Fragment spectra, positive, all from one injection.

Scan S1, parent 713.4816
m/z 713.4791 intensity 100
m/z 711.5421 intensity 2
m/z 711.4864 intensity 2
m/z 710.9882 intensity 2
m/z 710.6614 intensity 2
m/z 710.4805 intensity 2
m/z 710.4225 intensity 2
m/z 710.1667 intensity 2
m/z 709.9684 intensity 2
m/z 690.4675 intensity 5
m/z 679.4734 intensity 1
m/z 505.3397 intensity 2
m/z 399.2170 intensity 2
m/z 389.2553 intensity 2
No confident formula. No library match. Retention time: 9.3 min.

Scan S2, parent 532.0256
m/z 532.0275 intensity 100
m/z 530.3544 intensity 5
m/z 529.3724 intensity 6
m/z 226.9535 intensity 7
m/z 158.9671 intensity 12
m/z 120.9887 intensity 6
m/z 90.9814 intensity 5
Likely inorganic or metal-containing ion. This scan alone may not settle the call. Retention time: 9.6 min.

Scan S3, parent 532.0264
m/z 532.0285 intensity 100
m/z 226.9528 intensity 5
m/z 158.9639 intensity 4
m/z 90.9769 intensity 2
Likely inorganic or metal-containing ion. Retention time: 9.6 min.

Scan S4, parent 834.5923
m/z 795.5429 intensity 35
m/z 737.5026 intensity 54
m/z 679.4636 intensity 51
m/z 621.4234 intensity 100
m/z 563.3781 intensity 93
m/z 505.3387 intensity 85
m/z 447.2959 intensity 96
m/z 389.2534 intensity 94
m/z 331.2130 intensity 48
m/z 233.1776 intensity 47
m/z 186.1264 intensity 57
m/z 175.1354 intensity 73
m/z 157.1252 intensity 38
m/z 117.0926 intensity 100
Small ions: 157.1252 C9H17O2+. No confident formula. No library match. Retention time: 9.8 min.

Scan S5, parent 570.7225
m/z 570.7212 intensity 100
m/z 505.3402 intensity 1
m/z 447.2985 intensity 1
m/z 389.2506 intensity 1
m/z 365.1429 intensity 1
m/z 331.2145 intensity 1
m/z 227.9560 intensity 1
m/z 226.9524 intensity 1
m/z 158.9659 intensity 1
Likely inorganic or metal-containing ion. This scan alone may not settle the call. Retention time: 10.0 min.

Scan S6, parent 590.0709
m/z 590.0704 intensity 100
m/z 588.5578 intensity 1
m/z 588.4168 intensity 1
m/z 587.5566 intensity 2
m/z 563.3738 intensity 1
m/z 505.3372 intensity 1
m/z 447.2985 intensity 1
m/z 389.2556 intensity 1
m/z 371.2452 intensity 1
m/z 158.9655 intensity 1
Likely inorganic or metal-containing ion. This scan alone may not settle the call. Retention time: 10.2 min.

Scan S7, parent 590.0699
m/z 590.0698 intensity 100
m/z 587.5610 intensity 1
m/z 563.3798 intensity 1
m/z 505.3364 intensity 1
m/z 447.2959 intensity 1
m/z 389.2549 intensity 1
Likely inorganic or metal-containing ion. This scan alone may not settle the call. Retention time: 10.2 min.

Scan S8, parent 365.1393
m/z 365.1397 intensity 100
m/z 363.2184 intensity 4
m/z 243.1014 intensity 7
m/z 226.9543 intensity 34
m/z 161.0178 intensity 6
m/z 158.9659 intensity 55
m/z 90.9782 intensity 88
Best ion formula, uncertain: C20H22NaO5+. This scan alone may not settle the call. Retention time: 10.2 min.

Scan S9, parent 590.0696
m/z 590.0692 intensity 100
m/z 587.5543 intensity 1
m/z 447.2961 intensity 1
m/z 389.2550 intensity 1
Likely inorganic or metal-containing ion. This scan alone may not settle the call. Retention time: 10.3 min.

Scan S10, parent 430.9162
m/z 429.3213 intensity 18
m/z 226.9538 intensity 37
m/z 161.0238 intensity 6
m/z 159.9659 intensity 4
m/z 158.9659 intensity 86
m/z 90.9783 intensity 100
Likely inorganic or metal-containing ion. Retention time: 10.6 min.

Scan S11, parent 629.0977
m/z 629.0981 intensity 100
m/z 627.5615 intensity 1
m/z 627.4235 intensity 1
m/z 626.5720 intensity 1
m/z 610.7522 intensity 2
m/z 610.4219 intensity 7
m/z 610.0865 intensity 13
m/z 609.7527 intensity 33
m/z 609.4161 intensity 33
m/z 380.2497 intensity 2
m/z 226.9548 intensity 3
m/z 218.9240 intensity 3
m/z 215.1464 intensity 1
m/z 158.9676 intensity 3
Likely inorganic or metal-containing ion. This scan alone may not settle the call. Retention time: 10.6 min.

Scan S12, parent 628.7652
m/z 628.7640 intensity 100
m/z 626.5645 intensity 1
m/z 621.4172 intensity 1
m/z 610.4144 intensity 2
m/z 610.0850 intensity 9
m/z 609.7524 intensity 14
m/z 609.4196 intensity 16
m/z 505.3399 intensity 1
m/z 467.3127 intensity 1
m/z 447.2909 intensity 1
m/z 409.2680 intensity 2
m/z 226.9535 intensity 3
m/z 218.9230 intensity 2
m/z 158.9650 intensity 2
Likely inorganic or metal-containing ion. This scan alone may not settle the call. Retention time: 10.6 min.

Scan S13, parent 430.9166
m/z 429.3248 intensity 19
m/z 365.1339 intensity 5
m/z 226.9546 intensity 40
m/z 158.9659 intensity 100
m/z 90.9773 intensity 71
Likely inorganic or metal-containing ion. Retention time: 11.1 min.

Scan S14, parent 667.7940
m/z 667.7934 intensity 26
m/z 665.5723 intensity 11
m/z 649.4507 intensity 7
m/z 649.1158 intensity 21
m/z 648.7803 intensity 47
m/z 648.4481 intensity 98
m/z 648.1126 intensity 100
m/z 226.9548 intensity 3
Likely inorganic or metal-containing ion. This scan alone may not settle the call. Retention time: 11.1 min.

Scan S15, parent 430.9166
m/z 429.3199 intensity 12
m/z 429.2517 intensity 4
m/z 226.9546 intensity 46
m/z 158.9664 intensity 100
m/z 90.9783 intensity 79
Likely inorganic or metal-containing ion. Retention time: 11.1 min.

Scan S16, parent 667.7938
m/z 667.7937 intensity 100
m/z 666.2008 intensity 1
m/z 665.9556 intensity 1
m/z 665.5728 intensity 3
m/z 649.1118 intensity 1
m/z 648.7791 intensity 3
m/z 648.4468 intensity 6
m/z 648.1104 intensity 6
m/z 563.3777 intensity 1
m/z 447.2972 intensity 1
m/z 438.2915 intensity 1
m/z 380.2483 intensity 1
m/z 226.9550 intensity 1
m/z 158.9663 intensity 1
Likely inorganic or metal-containing ion. This scan alone may not settle the call. Retention time: 11.2 min.

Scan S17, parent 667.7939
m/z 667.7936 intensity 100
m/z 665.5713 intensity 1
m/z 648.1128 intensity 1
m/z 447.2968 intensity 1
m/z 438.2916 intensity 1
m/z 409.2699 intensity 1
Likely inorganic or metal-containing ion. This scan alone may not settle the call. Retention time: 11.2 min.

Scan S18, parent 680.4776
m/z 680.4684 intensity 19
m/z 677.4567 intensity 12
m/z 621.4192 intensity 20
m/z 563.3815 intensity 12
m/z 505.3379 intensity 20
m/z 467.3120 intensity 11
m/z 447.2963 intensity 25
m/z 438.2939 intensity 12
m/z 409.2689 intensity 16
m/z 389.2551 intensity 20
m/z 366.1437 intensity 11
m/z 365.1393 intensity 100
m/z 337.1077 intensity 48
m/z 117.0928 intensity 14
Best ion formula, uncertain: C42H67NO4P+. This ion alone may not settle the call. Retention time: 11.3 min.

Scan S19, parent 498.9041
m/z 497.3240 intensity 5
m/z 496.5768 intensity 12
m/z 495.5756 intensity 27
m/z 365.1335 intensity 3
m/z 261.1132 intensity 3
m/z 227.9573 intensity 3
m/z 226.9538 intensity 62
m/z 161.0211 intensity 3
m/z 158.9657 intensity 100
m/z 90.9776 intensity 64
Reads as salt cluster ion (C7H3O10F6Na6+). Retention time: 11.3 min.

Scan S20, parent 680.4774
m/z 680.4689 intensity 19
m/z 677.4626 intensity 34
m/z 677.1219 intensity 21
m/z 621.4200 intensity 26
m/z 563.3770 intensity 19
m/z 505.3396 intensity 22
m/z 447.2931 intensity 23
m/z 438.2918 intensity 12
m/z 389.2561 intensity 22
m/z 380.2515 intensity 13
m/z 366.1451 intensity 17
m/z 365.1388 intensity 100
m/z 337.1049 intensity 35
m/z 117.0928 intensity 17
No confident formula. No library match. Retention time: 11.3 min.

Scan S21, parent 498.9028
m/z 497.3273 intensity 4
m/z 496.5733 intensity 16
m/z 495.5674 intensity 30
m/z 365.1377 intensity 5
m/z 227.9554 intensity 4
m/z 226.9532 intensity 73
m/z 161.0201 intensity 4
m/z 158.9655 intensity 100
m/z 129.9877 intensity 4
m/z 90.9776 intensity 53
Reads as salt cluster ion (C7H3O10F6Na6+). Retention time: 11.4 min.

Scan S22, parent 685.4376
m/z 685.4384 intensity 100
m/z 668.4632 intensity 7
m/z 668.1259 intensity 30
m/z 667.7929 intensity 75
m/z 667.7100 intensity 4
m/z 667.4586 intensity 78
Best ion formula, uncertain: C42H63NaO4P+. This ion alone may not settle the call. Much of the strong signal is not assigned to this ion. Retention time: 11.4 min.

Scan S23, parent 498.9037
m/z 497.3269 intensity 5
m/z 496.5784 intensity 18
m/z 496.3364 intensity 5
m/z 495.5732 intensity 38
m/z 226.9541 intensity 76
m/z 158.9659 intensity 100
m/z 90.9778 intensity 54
Reads as salt cluster ion (C7H3O10F6Na6+). Retention time: 11.4 min.

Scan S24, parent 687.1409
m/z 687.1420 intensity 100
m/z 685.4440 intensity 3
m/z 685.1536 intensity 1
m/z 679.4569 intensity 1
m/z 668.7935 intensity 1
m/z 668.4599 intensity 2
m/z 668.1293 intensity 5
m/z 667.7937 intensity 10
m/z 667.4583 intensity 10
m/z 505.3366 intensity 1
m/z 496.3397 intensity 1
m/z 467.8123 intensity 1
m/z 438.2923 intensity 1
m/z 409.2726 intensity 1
Likely inorganic or metal-containing ion. This scan alone may not settle the call. Retention time: 11.5 min.

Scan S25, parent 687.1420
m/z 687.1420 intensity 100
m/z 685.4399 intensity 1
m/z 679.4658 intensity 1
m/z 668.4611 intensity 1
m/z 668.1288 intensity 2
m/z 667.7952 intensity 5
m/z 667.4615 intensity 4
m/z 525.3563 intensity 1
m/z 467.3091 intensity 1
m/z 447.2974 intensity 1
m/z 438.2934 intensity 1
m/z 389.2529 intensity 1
Likely inorganic or metal-containing ion. This scan alone may not settle the call. Retention time: 11.5 min.

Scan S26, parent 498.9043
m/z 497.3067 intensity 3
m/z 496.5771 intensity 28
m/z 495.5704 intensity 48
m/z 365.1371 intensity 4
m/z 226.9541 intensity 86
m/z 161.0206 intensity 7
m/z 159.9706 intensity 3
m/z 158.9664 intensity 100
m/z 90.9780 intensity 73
Reads as salt cluster ion (C7H3O10F6Na6+). Retention time: 11.5 min.

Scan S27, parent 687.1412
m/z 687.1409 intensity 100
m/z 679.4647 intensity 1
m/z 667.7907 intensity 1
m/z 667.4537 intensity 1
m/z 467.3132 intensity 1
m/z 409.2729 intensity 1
Likely inorganic or metal-containing ion. This scan alone may not settle the call. Retention time: 11.6 min.

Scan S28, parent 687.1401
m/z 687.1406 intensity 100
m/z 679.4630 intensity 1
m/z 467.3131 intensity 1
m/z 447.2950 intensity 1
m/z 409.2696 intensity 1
Likely inorganic or metal-containing ion. This scan alone may not settle the call. Retention time: 11.6 min.

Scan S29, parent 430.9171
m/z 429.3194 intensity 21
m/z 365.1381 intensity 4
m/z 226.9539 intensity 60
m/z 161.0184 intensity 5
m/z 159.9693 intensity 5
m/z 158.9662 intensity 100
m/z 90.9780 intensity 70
Likely inorganic or metal-containing ion. Retention time: 11.7 min.

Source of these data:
Organism: Homo sapiens
Acquired on: impact
Sample metadata: method: C18 RP-UHPLC, positive mode, Bruker Maxis Impact; material: Urine
Project: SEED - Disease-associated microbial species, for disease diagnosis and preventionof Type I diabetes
